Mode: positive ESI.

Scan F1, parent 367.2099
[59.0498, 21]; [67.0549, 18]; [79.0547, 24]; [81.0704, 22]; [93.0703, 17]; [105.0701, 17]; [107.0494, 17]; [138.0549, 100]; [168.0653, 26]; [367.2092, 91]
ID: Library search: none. No formula scored well. By mass alone: 107.0494 C7H7O+, 105.0701 C8H9+, 93.0703 C7H9+, 81.0704 C6H9+, 79.0547 C6H7+, 67.0549 C5H7+, 59.0498 C3H7O+. tR 2.5 min.

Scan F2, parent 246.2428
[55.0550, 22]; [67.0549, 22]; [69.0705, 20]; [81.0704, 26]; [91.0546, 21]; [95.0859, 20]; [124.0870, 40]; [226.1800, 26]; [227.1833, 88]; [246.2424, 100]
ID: Ion C14H32NO2+, likely [M+NH4]+ of C14H28O2; structure open. tR 2.5 min.

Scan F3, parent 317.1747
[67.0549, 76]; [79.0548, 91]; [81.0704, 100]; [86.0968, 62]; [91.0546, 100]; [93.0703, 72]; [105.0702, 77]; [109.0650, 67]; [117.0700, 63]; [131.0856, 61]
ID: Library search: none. No formula scored well. By mass alone: 131.0856 C10H11+, 117.0700 C9H9+, 109.0650 C7H9O+, 105.0702 C8H9+, 93.0703 C7H9+, 91.0546 C7H7+, 86.0968 C5H12N+, 81.0704 C6H9+, 79.0548 C6H7+, 67.0549 C5H7+. tR 2.5 min.

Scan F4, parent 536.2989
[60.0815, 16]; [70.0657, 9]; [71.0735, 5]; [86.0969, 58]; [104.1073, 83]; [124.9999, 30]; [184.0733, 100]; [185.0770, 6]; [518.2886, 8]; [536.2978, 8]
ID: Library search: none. Tentative formulas, best first: C25H47NO9P+, score 0.47. By mass alone: 104.1073 C5H14NO+, 86.0969 C5H12N+, 70.0657 C4H8N+, 60.0815 C3H10N+. tR 2.5 min.

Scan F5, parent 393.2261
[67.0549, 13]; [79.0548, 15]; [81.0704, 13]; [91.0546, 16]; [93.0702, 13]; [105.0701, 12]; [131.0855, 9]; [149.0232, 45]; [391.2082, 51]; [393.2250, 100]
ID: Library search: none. No formula scored well. By mass alone: 131.0855 C10H11+, 105.0701 C8H9+, 93.0702 C7H9+, 91.0546 C7H7+, 81.0704 C6H9+, 79.0548 C6H7+, 67.0549 C5H7+. tR 2.5 min.

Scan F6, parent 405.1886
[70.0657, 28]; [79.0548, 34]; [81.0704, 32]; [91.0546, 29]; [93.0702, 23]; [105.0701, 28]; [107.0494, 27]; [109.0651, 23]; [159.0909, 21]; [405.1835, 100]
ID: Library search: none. No formula scored well. By mass alone: 109.0651 C7H9O+, 107.0494 C7H7O+, 105.0701 C8H9+, 93.0702 C7H9+, 91.0546 C7H7+, 81.0704 C6H9+, 79.0548 C6H7+, 70.0657 C4H8N+. tR 2.5 min.

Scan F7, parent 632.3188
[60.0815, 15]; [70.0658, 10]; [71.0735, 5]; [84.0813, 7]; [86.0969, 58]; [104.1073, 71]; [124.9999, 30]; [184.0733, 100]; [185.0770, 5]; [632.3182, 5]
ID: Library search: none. No formula scored well. By mass alone: 104.1073 C5H14NO+, 86.0969 C5H12N+, 84.0813 C5H10N+, 70.0658 C4H8N+, 60.0815 C3H10N+. tR 2.5 min.

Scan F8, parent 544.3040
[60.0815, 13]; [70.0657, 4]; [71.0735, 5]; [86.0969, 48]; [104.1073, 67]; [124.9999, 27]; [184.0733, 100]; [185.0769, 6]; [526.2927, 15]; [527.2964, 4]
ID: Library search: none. Tentative formulas, best first: C27H47NO8P+, score 0.46. By mass alone: 104.1073 C5H14NO+, 86.0969 C5H12N+, 60.0815 C3H10N+. tR 2.6 min.

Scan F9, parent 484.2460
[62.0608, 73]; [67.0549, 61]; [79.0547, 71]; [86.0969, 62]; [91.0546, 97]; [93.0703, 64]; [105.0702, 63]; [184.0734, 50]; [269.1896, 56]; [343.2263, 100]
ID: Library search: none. Tentative formulas, best first: C24H39NO7P+, score 0.18. By mass alone: 105.0702 C8H9+, 93.0703 C7H9+, 91.0546 C7H7+, 86.0969 C5H12N+, 79.0547 C6H7+, 67.0549 C5H7+, 62.0608 C2H8NO+. tR 2.6 min.

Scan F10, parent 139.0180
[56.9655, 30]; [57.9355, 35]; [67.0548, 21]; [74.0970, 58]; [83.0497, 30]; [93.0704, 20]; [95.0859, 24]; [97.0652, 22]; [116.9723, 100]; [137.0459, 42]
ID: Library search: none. No formula scored well. tR 2.6 min.

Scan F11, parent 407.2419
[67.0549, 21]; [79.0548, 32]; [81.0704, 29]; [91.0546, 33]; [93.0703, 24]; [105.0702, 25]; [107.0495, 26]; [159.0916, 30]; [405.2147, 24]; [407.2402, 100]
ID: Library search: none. No formula scored well. By mass alone: 159.0916 C10H11N2+, 107.0495 C7H7O+, 105.0702 C8H9+, 93.0703 C7H9+, 91.0546 C7H7+, 81.0704 C6H9+, 79.0548 C6H7+, 67.0549 C5H7+. tR 2.6 min.

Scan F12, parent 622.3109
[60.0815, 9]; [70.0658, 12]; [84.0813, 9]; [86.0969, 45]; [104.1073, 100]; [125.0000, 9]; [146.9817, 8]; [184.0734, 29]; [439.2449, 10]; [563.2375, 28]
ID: Tentatively the lipid PC 22:5;O (C30H50NO9P, [M+Na]+). tR 2.6 min.
Assigned peaks: 60.0815 C3H10N+; 70.0658 C4H8N+; 84.0813 C5H10N+; 86.0969 C5H12N+; 104.1073 C5H14NO+; 146.9817 C2H5NaO4P+; 563.2375 C27H41NaO9P+ (C3H9N lost)

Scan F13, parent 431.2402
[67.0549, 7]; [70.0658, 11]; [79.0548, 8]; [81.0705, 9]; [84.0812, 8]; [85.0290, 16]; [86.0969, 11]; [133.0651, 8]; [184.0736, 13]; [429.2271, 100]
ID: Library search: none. No formula scored well. By mass alone: 86.0969 C5H12N+, 85.0290 C4H5O2+, 84.0812 C5H10N+, 81.0705 C6H9+, 79.0548 C6H7+, 70.0658 C4H8N+, 67.0549 C5H7+. tR 2.6 min.

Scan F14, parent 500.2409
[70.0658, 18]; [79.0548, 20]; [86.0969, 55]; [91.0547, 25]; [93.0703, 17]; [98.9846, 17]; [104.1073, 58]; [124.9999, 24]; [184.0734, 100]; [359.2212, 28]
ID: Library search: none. Tentative formulas, best first: C24H39NO8P+, score 0.68. Top candidate: [M+H]+ of C24H38NO8P. If C24H39NO8P+: fragments: 184.0734 C5H15NO4P+, 124.9999 C2H6O4P+, 104.1073 C5H14NO+, 98.9846 H4O4P+, 93.0703 C7H9+, 91.0547 C7H7+, 86.0969 C5H12N+, 79.0548 C6H7+, 70.0658 C4H8N+. tR 2.6 min.

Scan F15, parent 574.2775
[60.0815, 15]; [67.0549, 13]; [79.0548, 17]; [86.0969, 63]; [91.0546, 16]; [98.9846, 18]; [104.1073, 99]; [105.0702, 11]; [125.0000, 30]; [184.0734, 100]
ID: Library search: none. No formula scored well. By mass alone: 105.0702 C8H9+, 104.1073 C5H14NO+, 91.0546 C7H7+, 86.0969 C5H12N+, 79.0548 C6H7+, 67.0549 C5H7+, 60.0815 C3H10N+. tR 2.6 min.

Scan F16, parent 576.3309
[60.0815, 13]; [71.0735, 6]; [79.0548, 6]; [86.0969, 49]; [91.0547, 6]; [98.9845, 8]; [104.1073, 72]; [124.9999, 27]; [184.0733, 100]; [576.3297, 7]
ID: Ion C28H51NO9P+, likely [M+H]+ of C28H50NO9P; structure open. Likely class: Glycerophospholipids. tR 2.6 min.
Assigned peaks: 60.0815 C3H10N+; 79.0548 C6H7+; 86.0969 C5H12N+; 91.0547 C7H7+; 98.9845 H4O4P+; 104.1073 C5H14NO+; 124.9999 C2H6O4P+; 184.0733 C5H15NO4P+; 576.3297 C28H51NO9P+ (precursor)

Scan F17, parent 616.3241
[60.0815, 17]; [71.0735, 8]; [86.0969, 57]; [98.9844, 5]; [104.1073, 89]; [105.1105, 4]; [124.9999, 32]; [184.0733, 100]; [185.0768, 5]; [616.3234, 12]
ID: Tentatively the lipid LPC 22:6;O3 (C30H50NO10P, [M+H]+). tR 2.6 min.
Assigned peaks: 60.0815 C3H10N+; 86.0969 C5H12N+; 98.9844 H4O4P+; 104.1073 C5H14NO+; 124.9999 C2H6O4P+; 184.0733 C5H15NO4P+; 616.3234 C30H51NO10P+ (precursor)

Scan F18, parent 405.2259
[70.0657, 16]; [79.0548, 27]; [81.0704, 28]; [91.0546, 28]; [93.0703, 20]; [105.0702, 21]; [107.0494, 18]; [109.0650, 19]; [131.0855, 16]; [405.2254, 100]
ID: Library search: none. No formula scored well. By mass alone: 131.0855 C10H11+, 109.0650 C7H9O+, 107.0494 C7H7O+, 105.0702 C8H9+, 93.0703 C7H9+, 91.0546 C7H7+, 81.0704 C6H9+, 79.0548 C6H7+, 70.0657 C4H8N+. tR 2.6 min.

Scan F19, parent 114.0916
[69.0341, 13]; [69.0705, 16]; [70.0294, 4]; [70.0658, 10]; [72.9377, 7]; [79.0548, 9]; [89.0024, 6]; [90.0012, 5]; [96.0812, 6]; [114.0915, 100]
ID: Ion C6H12NO+, likely [M+H]+ of C6H11NO; structure open. tR 2.6 min.
Chance of each structure: Caprolactam, OC1=NCCCCC1 as [M+H]+ 0.43; Aminocaproic acid, NCCCCCC(=O)O as [M+H-H2O]+ 0.05; something else 0.52
Assigned peaks: 69.0341 C4H5O+ (C2H7N lost); 69.0705 C5H9+ (CH3NO lost); 70.0294 C3H4NO+ (C3H8 lost); 70.0658 C4H8N+ (C2H4O lost); 79.0548 C6H7+ (H2O + NH3 lost); 96.0812 C6H10N+ (H2O lost); 114.0915 C6H12NO+ (precursor)

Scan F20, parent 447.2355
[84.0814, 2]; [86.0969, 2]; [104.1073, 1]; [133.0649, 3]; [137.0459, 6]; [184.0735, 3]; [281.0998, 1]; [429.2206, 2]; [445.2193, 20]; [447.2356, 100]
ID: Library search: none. No formula scored well. By mass alone: 137.0459 C5H5N4O+, 104.1073 C5H14NO+, 86.0969 C5H12N+, 84.0814 C5H10N+. tR 2.6 min.

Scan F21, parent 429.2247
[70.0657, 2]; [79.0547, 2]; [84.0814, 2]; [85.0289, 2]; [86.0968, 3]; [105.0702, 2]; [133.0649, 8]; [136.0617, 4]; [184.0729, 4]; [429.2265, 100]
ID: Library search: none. No formula scored well. By mass alone: 105.0702 C8H9+, 86.0968 C5H12N+, 85.0289 C4H5O2+, 84.0814 C5H10N+, 79.0547 C6H7+, 70.0657 C4H8N+. tR 2.6 min.

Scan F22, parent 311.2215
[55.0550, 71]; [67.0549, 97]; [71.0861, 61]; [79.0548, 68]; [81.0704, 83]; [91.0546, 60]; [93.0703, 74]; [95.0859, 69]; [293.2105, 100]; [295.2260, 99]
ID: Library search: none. No formula scored well. By mass alone: 95.0859 C7H11+, 93.0703 C7H9+, 91.0546 C7H7+, 81.0704 C6H9+, 79.0548 C6H7+, 71.0861 C5H11+, 67.0549 C5H7+, 55.0550 C4H7+. tR 2.6 min.

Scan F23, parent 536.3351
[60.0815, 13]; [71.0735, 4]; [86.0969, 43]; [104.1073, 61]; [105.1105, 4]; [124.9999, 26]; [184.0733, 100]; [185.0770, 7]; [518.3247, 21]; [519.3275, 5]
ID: Ion C26H51NO8P+, likely [M+H]+ of C26H50NO8P; structure open. Likely class: Glycerophospholipids. tR 2.6 min.
Assigned peaks: 60.0815 C3H10N+; 86.0969 C5H12N+; 104.1073 C5H14NO+; 124.9999 C2H6O4P+; 184.0733 C5H15NO4P+; 518.3247 C26H49NO7P+ (H2O lost)

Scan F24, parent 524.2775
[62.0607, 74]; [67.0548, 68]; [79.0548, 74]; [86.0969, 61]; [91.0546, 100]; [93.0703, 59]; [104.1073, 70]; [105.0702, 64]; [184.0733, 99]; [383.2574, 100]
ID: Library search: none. Tentative formulas, best first: C27H43NO7P+, score 0.39. By mass alone: 105.0702 C8H9+, 104.1073 C5H14NO+, 93.0703 C7H9+, 91.0546 C7H7+, 86.0969 C5H12N+, 79.0548 C6H7+, 67.0548 C5H7+, 62.0607 C2H8NO+. tR 2.6 min.

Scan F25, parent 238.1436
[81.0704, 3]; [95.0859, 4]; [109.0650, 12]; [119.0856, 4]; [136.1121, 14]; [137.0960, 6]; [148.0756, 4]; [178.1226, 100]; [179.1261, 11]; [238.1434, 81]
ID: Ion C13H20NO3+, likely [M+H]+ of C13H19NO3; structure open. tR 2.6 min.
Assigned peaks: 109.0650 C7H9O+; 119.0856 C9H11+; 136.1121 C9H14N+; 137.0960 C9H13O+; 148.0756 C9H10NO+ (C4H10O2 lost); 178.1226 C11H16NO+ (C2H4O2 lost); 238.1434 C13H20NO3+ (precursor)

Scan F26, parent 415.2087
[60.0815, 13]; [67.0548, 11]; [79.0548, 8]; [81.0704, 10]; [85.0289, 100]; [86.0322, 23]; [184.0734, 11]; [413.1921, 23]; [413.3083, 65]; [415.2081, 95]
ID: Tentative composition C22H32NaO6+. tR 2.6 min.
Chance of each structure for C22H32O6 [M+Na]+: 10-hydroperoxy-h4-neuroprostane, CCC=CCC1C2CC(OO2)C1C=CC(CC=CCC=CCCC(=O)O)OO 0.08; CC(O)(C=O)C1CCC2(O)C3=CC(=O)C4CC(O)C(O)CC4(C)C3CCC12C 0.04; CCC=CCC=CCC(C=CC1C2CC(OO2)C1CC=CCCC(=O)O)OO 0.03; something else 0.85
Assigned peaks: 67.0548 C5H7+; 79.0548 C6H7+; 81.0704 C6H9+; 85.0289 C4H5O2+; 184.0734 C9H12O4+•; 415.2081 C22H32NaO6+ (precursor)

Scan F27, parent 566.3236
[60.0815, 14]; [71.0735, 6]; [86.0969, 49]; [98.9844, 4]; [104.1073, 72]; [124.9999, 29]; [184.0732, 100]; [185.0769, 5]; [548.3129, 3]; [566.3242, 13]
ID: Tentatively the lipid PC 22:5 (C30H50NO8P, [M+H-H2O]+). tR 2.6 min.
Assigned peaks: 60.0815 C3H10N+; 86.0969 C5H12N+; 104.1073 C5H14NO+; 124.9999 C2H6O4P+; 184.0732 C5H15NO4P+; 566.3242 C30H49NO7P+ (precursor)

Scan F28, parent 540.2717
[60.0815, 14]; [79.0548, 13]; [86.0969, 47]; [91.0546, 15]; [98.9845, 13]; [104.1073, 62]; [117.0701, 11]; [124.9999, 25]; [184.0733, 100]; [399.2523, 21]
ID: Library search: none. Tentative formulas, best first: C27H43NO8P+, score 0.80. Top candidate: [M+H]+ of C27H42NO8P. If C27H43NO8P+: assigned ions: 184.0733 C5H15NO4P+, 124.9999 C2H6O4P+, 117.0701 C9H9+, 104.1073 C5H14NO+, 98.9845 H4O4P+, 91.0546 C7H7+, 86.0969 C5H12N+, 79.0548 C6H7+, 60.0815 C3H10N+. tR 2.7 min.

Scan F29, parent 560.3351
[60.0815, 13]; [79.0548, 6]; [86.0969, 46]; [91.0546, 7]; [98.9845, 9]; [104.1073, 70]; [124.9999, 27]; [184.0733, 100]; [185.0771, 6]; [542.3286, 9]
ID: Ion C28H51NO8P+, likely [M+H]+ of C28H50NO8P; structure open. tR 2.7 min.
Assigned peaks: 60.0815 C3H10N+; 79.0548 C6H7+; 86.0969 C5H12N+; 91.0546 C7H7+; 98.9845 H4O4P+; 104.1073 C5H14NO+; 124.9999 C2H6O4P+; 184.0733 C5H15NO4P+

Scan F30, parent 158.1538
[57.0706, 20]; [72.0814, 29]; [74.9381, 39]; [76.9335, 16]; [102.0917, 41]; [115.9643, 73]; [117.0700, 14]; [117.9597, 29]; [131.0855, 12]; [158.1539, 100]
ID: Ion formula C9H20NO+; adduct and structure open. A better scan would help confirm this. tR 2.7 min.

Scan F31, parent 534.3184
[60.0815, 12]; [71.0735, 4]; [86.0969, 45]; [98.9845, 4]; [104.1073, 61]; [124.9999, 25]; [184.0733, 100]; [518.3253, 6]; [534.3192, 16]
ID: Probably PC 18:2, C26H48NO8P, as [M+H]+. tR 2.7 min.
Assigned peaks: 60.0815 C3H10N+; 86.0969 C5H12N+; 104.1073 C5H14NO+; 124.9999 C2H6O4P+; 184.0733 C5H15NO4P+; 534.3192 C26H49NO8P+ (precursor)

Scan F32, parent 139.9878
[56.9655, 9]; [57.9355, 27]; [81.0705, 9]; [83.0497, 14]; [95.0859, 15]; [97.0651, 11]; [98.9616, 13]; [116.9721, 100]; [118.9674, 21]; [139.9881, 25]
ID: Likely inorganic or metal-containing ion. tR 2.7 min.

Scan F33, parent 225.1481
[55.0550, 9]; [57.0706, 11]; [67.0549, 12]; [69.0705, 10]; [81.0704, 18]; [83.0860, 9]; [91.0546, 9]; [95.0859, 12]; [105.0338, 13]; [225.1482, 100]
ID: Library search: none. No formula scored well. By mass alone: 95.0859 C7H11+, 91.0546 C7H7+, 83.0860 C6H11+, 81.0704 C6H9+, 69.0705 C5H9+, 67.0549 C5H7+, 57.0706 C4H9+, 55.0550 C4H7+. tR 2.7 min.

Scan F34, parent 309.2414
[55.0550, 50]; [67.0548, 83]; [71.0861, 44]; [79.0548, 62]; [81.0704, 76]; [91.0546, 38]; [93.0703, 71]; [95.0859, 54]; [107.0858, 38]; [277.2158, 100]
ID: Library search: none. No formula scored well. Mass differences fit CH4O to 277.2158. By mass alone: 107.0858 C8H11+, 95.0859 C7H11+, 93.0703 C7H9+, 91.0546 C7H7+, 81.0704 C6H9+, 79.0548 C6H7+, 71.0861 C5H11+, 67.0548 C5H7+, 55.0550 C4H7+. tR 2.7 min.

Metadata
Organism: Mus musculus
Acquired on: Q Exactive
Material: heart slices
Extract: methanol-water (1:1)
Method: C8 column, positive mode, Q Exactive
Latitude and longitude as deposited: 35.19 N, 97.44 W
Data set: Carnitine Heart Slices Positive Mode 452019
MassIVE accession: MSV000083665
